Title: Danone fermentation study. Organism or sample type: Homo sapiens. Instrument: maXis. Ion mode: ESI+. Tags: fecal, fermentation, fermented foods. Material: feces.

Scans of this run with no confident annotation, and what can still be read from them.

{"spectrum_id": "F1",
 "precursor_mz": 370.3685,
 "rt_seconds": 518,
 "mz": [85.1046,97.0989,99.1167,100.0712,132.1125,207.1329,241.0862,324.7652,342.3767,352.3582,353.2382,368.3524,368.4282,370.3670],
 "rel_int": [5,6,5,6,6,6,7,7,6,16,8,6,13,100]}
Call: The ion is C23H48NO2+.

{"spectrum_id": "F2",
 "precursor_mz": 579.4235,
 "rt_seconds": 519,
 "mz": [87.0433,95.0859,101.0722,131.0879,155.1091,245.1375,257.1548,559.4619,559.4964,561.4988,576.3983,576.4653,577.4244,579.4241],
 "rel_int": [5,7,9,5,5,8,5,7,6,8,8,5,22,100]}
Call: Low-mass fragments fit 95.0859 C7H11+.

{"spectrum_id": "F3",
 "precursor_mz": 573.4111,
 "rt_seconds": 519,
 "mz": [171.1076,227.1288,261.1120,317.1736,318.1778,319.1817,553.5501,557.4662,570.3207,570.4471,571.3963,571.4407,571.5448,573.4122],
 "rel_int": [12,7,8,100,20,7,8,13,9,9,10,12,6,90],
 "annotation": ["","C12H19O4+","C15H17O4+","C17H26NaO4+","","","","","","","","","","C33H58NaO6+ (precursor)"]}
Call: Ion formula probably C33H58NaO6+. This scan alone may not settle the call. Confidence 0.76.

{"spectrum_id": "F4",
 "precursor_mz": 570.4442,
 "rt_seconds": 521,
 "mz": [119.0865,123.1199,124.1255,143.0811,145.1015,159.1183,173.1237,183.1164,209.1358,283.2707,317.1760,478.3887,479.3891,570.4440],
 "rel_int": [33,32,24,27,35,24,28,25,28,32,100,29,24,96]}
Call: Low-mass fragments fit 145.1015 C11H13+, 143.0811 C6H11N2O2+, 119.0865 C9H11+.

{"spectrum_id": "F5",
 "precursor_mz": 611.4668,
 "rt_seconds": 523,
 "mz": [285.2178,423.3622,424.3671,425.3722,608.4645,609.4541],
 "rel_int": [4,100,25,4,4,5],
 "annotation": ["","C30H47O+","","","",""]}
Call: Ion C39H63O5+, likely [M+H]+ of C39H62O5; structure open. Class: Prenol lipids. This scan alone may not settle the call. Confidence 0.81.

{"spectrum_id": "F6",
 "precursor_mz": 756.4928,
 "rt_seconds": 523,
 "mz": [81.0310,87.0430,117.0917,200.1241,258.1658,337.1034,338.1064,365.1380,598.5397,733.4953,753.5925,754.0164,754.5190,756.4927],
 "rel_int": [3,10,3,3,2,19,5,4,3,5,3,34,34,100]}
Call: Ion formula probably C40H70NO12+. This scan alone may not settle the call.

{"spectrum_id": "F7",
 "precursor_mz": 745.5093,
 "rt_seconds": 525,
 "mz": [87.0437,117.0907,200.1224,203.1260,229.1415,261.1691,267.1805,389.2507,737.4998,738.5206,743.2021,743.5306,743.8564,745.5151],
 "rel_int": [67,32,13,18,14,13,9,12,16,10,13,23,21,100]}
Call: Low-mass fragments fit 87.0437 C4H7O2+.

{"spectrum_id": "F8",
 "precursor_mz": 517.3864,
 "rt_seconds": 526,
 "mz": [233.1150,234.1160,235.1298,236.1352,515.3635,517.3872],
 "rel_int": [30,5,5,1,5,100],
 "annotation": ["C12H18NaO3+","","C12H20NaO3+","","","C30H54NaO5+ (precursor)"]}
Call: Ion formula probably C30H54NaO5+. Another ion of the same compound would help confirm this. Confidence 0.70.

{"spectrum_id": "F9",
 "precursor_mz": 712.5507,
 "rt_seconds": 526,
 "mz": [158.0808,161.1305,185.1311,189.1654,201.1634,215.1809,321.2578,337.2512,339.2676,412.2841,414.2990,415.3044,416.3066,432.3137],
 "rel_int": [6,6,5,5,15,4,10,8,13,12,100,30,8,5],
 "annotation": ["C7H12NO3+","","","","C15H21+","","C24H33+","","C24H35O+","C26H38NO3+","","","","C26H42NO4+"]}
Call: [M+H]+ of C44H73NO6; a weak lead is CCCCCC=CCC=CCCCCCCCC(=O)OC1CCC2(C)C(CCC3C2CC(O)C2(C)C(C(C)CCC(=O)NCC(=O)O)CCC32)C1 or something close to it. Class: Steroids and steroid derivatives. This scan alone may not settle the call. Confidence 0.51.
Chance of each structure for C44H73NO6 [M+H]+: CCCCCC=CCC=CCCCCCCCC(=O)OC1CCC2(C)C(CCC3C2CC(O)C2(C)C(C(C)CCC(=O)NCC(=O)O)CCC32)C1: 35%; CCCCCC=CCC=CCCCCCCCC(=O)OC1CCC2(C)C(C1)CC(O)C1C2CCC2(C)C(C(C)CCC(=O)NCC(=O)O)CCC12 (in silico): 3%; something else: 62%

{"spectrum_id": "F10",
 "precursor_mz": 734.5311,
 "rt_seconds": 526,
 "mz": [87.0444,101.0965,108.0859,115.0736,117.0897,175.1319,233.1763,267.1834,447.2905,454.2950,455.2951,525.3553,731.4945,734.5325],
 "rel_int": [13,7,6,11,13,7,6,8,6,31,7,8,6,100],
 "annotation": ["C4H7O2+","C6H13O+","","","","","C12H25O4+","C15H25NO3+•","","C25H42O7+•","","C28H49N2O7+","","C41H72N3O8+ (precursor)"]}
Call: Ion formula probably C41H72N3O8+. This scan alone may not settle the call. Confidence 0.78.
Chance of each structure for C41H71N3O8 [M+H]+: CCCCCCCCOC(=O)CCC(C)C1CCC2C3C(OC(=O)CCN)CC4CC(OC(=O)CCN)CCC4(C)C3CC(OC(=O)CCN)C12C: 35%; CCCCCCCOC(=O)CCC(C)C1CCC2C3C(OC(=O)CCCN)CC4CC(OC(=O)CCN)CCC4(C)C3CC(OC(=O)CCN)C12C: 3%; something else: 62%

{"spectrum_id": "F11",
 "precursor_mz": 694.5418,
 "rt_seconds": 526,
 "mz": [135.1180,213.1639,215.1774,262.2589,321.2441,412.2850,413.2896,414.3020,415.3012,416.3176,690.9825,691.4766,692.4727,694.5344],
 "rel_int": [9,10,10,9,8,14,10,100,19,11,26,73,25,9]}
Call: Ion formula probably C44H72NO5+.

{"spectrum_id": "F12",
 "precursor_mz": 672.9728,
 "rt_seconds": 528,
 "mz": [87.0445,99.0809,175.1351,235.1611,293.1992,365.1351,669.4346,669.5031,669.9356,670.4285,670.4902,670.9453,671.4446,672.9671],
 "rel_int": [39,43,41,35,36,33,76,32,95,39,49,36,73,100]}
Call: Low-mass fragments fit 99.0809 C6H11O+, 87.0445 C4H7O2+.

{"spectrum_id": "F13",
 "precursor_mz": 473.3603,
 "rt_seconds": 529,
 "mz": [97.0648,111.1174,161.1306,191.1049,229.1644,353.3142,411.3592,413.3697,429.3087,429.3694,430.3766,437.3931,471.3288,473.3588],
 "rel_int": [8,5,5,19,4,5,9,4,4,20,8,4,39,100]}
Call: Mass differences fit CO2 to 429.3694. Low-mass fragments fit 111.1174 C8H15+, 97.0648 C6H9O+.

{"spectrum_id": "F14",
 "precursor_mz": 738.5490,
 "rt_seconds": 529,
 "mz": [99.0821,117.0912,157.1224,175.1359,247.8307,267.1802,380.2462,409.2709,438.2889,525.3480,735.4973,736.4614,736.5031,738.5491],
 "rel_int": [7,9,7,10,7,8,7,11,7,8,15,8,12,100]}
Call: The ion is C40H77NNaO9+. Another ion of the same compound would help confirm this.

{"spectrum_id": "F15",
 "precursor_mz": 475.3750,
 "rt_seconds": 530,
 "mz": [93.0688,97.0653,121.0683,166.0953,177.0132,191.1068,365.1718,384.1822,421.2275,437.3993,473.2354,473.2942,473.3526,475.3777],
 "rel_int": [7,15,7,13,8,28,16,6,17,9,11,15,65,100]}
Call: Low-mass fragments fit 97.0653 C6H9O+.

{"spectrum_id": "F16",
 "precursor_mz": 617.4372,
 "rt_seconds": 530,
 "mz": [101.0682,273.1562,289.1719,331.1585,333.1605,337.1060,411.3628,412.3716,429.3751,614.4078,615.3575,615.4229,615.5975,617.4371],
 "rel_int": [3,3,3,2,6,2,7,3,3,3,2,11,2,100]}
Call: Ion formula probably C35H62NaO7+. This scan alone may not settle the call.

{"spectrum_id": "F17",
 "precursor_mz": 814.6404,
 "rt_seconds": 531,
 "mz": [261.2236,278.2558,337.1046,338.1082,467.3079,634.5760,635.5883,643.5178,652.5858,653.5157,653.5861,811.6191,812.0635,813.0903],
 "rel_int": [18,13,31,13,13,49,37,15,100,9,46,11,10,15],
 "annotation": ["","","","","","C40H76NO4+","","C37H71O8+","C40H78NO5+","","C44H77O3+","","",""]}
Call: Probably HexCer 40:2;O4, C46H87NO10, as [M+H]+. Confidence 0.75.

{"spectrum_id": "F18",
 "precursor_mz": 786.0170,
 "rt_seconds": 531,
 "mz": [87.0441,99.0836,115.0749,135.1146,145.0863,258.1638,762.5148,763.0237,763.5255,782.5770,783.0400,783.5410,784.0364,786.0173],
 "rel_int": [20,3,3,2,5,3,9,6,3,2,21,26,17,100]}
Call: Low-mass fragments fit 145.0863 C7H13O3+, 87.0441 C4H7O2+.

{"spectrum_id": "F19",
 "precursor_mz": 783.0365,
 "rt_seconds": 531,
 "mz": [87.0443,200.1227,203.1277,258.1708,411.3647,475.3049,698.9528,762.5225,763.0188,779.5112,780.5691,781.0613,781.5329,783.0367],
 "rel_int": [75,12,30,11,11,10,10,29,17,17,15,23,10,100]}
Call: Low-mass fragments fit 87.0443 C4H7O2+.

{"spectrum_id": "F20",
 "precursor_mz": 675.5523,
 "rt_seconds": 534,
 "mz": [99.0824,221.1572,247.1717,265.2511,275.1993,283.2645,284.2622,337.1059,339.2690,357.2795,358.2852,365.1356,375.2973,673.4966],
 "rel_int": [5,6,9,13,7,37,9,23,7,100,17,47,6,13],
 "annotation": ["","","","","","C18H35O2+","","","C24H35O+","C24H37O2+","","","",""]}
Call: Ion C42H75O6+, likely [M+H]+ of C42H74O6; structure open. This scan alone may not settle the call. Confidence 0.73.
Chance of each structure for C42H74O6 [M+H]+: CCCCCCC(O)CCCCCCCCCCC(=O)OC1CCC2(C)C(CCC3C2CC(O)C2(C)C(C(C)CCC(=O)O)CCC32)C1 (in silico): 6%; CCCCCCC(O)CCCCCCCCCCC(=O)OC1CCC2(C)C(C1)CC(O)C1C2CCC2(C)C(C(C)CCC(=O)O)CCC12 (in silico): 4%; something else: 90%

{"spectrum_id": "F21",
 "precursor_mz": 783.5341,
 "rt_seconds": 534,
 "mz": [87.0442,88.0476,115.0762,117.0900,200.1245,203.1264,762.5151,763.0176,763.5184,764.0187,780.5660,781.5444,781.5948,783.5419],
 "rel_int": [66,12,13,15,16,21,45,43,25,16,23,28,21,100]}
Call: Low-mass fragments fit 115.0762 C6H11O2+, 87.0442 C4H7O2+.

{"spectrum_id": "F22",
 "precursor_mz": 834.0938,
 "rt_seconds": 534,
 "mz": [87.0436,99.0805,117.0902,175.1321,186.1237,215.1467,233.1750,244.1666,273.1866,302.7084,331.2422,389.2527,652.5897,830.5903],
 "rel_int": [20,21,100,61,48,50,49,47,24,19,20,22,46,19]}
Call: Low-mass fragments fit 99.0805 C6H11O+, 87.0436 C4H7O2+.

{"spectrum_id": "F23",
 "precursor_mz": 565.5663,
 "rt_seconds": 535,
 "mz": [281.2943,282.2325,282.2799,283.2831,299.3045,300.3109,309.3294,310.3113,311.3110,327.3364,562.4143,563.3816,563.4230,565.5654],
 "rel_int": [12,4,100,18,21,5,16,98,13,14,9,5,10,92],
 "annotation": ["C18H37N2+","","C18H36NO+","","","","","C20H40NO+","","C20H43N2O+","","","","C36H73N2O2+ (precursor)"]}
Call: Likely N-[2-(hexadecanoylamino)ethyl]octadecanamide, CCCCCCCCCCCCCCCCCC(=O)NCCNC(=O)CCCCCCCCCCCCCCC or a close isomer (C36H72N2O2, [M+H]+). Class: Fatty Acyls. This scan alone may not settle the call. Confidence 0.74.
Chance of each structure for C36H72N2O2 [M+H]+: N-[2-(hexadecanoylamino)ethyl]octadecanamide, CCCCCCCCCCCCCCCCCC(=O)NCCNC(=O)CCCCCCCCCCCCCCC: 74%; something else: 26%

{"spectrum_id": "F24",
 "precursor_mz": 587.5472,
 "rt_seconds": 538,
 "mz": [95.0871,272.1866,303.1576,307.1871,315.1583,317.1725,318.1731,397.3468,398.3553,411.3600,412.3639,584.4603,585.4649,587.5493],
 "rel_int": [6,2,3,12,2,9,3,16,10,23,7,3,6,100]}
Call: The ion is C36H72N2NaO2+. Another ion of the same compound would help confirm this.

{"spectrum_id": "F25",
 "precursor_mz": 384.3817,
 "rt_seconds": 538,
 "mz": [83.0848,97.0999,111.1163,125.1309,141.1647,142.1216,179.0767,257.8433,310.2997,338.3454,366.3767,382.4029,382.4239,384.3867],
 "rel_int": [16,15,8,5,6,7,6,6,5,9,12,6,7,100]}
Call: Low-mass fragments fit 141.1647 C10H21+, 111.1163 C8H15+.

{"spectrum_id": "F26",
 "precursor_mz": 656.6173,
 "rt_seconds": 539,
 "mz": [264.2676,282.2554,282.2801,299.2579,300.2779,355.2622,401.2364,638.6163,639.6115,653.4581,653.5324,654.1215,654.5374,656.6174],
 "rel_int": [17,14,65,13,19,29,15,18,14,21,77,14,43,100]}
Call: The ion is C40H82NO5+. This scan alone may not settle the call.

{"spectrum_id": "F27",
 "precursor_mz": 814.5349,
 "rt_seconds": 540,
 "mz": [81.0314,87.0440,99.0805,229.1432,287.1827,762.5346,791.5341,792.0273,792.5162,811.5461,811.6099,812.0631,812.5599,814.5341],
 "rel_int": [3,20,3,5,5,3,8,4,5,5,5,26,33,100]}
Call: Low-mass fragments fit 99.0805 C6H11O+, 87.0440 C4H7O2+.

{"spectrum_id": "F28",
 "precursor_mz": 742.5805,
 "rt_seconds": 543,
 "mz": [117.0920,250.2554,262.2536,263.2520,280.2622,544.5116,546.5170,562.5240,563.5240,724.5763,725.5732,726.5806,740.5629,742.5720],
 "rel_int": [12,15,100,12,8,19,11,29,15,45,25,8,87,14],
 "annotation": ["C6H13O2+","","C18H32N+","","","C36H66NO2+","C40H66+•","","","C42H78NO8+ loss of H2O","","","",""]}
Call: Ion C42H80NO9+, likely [M+H]+ of C42H79NO9; structure open. This scan alone may not settle the call. Confidence 0.75.

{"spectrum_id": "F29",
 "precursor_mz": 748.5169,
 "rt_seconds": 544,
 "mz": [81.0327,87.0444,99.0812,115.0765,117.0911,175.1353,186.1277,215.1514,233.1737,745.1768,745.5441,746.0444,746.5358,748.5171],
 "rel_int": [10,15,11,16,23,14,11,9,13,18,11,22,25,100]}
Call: Low-mass fragments fit 117.0911 C6H13O2+, 99.0812 C6H11O+, 87.0444 C4H7O2+.
